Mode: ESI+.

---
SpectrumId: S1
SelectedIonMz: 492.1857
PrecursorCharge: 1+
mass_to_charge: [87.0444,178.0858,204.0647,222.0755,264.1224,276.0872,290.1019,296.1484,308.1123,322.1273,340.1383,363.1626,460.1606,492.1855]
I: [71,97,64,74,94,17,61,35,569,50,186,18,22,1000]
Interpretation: Best ion formula, uncertain: C24H30NO10+. A better scan would help confirm this. Confidence 0.65. Eluted at 3.5 min.

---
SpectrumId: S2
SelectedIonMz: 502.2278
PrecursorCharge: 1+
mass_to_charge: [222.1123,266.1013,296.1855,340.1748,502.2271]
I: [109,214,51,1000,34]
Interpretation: Precursor loses C6H10O5 to 340.1748. Best ion formula, uncertain: C23H36NO11+. Confidence 0.65. Eluted at 3.5 min.

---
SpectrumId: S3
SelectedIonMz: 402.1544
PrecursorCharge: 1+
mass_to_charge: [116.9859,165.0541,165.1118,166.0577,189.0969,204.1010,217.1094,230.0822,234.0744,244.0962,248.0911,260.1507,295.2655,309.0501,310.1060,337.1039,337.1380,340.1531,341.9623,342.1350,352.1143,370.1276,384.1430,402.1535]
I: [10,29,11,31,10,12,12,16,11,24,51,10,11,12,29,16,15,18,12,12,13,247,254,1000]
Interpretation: Precursor loses H2O to 384.1430, CH4O to 370.1276. Best ion formula, uncertain: C21H24NO7+. Confidence 0.74. Eluted at 3.6 min.

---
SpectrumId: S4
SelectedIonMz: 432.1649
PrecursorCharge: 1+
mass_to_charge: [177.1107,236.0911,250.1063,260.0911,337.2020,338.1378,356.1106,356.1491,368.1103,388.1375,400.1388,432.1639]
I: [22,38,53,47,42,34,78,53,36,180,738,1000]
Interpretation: Precursor loses CH4O to 400.1388. Best ion formula, uncertain: C22H26NO8+. Confidence 0.74. Eluted at 3.6 min.

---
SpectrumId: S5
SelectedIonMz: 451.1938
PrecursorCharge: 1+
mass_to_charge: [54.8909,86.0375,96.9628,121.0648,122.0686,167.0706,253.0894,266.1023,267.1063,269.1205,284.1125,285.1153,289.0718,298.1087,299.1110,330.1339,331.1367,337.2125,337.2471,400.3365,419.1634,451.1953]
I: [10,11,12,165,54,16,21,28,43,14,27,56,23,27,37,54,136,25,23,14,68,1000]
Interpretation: Fragments with one fitting formula: 167.0706 C9H11O3+, 121.0648 C8H9O+. Formula: undetermined. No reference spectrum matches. Eluted at 3.7 min.

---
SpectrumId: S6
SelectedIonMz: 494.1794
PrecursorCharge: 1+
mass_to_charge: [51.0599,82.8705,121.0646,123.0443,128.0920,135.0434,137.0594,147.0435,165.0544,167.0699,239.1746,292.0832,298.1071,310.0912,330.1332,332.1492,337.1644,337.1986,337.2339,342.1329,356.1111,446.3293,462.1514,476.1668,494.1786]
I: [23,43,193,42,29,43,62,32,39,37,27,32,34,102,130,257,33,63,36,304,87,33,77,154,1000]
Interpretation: Fragments with one fitting formula: 123.0443 C7H7O2+, 121.0646 C8H9O+. Formula: undetermined. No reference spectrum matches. Eluted at 3.8 min.

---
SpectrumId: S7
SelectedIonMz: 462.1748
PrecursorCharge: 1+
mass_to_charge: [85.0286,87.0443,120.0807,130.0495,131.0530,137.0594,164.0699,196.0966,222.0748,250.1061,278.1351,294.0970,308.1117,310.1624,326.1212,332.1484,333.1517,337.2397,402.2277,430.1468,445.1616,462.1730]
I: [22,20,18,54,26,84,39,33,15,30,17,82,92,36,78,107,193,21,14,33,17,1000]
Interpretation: Ion C23H28NO9+, likely [M+H]+ of C23H27NO9; structure open. A better scan would help confirm this. Confidence 0.84. Eluted at 4.0 min.

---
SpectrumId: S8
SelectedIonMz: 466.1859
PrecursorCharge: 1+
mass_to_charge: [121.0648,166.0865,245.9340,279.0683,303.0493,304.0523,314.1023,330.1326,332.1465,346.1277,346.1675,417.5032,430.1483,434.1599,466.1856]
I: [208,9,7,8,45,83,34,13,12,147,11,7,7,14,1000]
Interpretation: Ion C26H28NO7+, likely [M+H]+ of C26H27NO7; structure open. Confidence 0.71. Eluted at 4.0 min.

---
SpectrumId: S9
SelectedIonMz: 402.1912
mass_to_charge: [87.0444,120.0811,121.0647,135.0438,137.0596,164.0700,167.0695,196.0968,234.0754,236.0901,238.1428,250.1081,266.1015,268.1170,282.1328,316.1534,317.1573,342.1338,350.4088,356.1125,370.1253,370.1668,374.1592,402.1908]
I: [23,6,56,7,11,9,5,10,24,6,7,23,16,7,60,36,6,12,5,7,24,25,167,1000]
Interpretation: Precursor loses C2H4 to 374.1592. Tentatively CCOC(=O)c1cc2cc3c(cc2oc1=O)N(CCCC(=O)O)C(C)(C)CC3C (C22H27NO6, [M+H]+). Confidence 0.54. Eluted at 4.2 min.
Possible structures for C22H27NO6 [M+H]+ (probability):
CCOC(=O)c1cc2cc3c(cc2oc1=O)N(CCCC(=O)O)C(C)(C)CC3C (0.54)
something else (0.46)

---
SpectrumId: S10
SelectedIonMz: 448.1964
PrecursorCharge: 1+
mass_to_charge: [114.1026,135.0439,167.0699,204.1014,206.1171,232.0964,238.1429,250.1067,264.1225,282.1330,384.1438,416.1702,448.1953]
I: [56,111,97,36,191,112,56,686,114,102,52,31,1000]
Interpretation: Best ion formula, uncertain: C23H30NO8+. A better scan would help confirm this. Confidence 0.63. Eluted at 4.3 min.

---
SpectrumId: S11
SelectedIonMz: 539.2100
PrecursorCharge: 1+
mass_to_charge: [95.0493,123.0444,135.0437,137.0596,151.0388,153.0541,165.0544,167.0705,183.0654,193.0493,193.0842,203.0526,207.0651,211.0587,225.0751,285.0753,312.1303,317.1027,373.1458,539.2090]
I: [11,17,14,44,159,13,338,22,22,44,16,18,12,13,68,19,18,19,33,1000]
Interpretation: Ion C24H36NaO12+, likely [M+Na]+ of C24H36O12; structure open. A better scan would help confirm this. Confidence 0.83. Eluted at 4.3 min.

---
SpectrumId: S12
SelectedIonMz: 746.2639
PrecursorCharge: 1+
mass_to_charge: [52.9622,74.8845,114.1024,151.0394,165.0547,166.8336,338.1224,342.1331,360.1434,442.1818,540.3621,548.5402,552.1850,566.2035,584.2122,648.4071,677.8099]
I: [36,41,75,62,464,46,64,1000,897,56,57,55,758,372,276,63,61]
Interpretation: Precursor loses C6H10O5 to 584.2122. Best ion formula, uncertain: C36H44NO16+. Confidence 0.73. Eluted at 4.3 min.

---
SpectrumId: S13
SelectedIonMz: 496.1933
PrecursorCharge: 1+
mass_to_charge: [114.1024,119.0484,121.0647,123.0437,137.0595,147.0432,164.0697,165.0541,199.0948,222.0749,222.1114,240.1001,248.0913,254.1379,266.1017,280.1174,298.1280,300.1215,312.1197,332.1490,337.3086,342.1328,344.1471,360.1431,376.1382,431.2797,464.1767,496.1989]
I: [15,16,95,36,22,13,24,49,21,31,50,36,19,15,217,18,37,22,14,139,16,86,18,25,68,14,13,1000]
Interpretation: Fragments with one fitting formula: 123.0437 C7H7O2+, 121.0647 C8H9O+, 114.1024 C5H12N3+. Formula: undetermined. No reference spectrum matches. Eluted at 4.4 min.

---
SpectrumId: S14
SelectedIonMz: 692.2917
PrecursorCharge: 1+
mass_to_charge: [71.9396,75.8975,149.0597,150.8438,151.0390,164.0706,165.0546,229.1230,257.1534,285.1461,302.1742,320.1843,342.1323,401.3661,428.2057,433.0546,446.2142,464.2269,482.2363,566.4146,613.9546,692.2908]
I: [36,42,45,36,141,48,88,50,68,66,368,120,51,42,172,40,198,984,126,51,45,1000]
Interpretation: Best ion formula, uncertain: C35H42N5O10+. Another ion of the same compound would help confirm this. Confidence 0.57. Eluted at 4.5 min.

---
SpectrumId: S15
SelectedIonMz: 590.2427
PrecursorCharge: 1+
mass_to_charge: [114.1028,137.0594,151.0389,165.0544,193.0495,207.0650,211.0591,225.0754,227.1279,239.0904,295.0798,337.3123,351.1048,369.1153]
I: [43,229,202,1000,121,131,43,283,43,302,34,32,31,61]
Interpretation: Best ion formula, uncertain: C26H40NO14+. A better scan would help confirm this. Confidence 0.76. Eluted at 4.5 min.

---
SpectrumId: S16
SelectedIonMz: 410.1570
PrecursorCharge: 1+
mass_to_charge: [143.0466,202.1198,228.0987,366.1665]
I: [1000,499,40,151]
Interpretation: Precursor loses CO2 to 366.1665. Formula candidates: C21H25NNaO6+, score 0.42. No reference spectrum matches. Eluted at 4.6 min.

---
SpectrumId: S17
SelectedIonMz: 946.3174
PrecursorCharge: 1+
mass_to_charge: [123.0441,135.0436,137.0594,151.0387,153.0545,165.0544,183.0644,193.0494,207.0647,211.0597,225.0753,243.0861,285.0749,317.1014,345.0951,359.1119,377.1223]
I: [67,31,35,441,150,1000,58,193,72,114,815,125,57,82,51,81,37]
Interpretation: Ion C41H56NO24+, likely [M+NH4]+ of C41H52O24; structure open. A better scan would help confirm this. Confidence 0.80. Eluted at 4.7 min.

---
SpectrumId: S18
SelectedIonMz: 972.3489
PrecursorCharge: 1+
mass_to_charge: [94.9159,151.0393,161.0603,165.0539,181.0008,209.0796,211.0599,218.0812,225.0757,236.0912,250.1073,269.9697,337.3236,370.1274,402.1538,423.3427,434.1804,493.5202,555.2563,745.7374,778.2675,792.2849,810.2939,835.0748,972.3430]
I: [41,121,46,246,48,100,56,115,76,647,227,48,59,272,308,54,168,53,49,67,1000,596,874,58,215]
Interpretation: Precursor loses C6H10O5 to 810.2939, C6H12O6 to 792.2849. Formula: undetermined. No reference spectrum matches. Eluted at 4.7 min.

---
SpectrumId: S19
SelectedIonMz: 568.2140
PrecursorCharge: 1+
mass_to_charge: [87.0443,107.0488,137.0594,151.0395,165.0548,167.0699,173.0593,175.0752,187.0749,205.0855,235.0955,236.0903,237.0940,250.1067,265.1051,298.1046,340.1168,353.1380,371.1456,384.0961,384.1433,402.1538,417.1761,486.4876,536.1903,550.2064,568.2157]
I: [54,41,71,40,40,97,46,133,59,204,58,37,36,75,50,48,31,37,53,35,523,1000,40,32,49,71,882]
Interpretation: Fragments with one fitting formula: 87.0443 C4H7O2+. Formula candidates: C28H35NNaO10+, score 0.25. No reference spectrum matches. Eluted at 4.7 min.

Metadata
Source: Olea europaea
Acquired on: Orbitrap Fusion
This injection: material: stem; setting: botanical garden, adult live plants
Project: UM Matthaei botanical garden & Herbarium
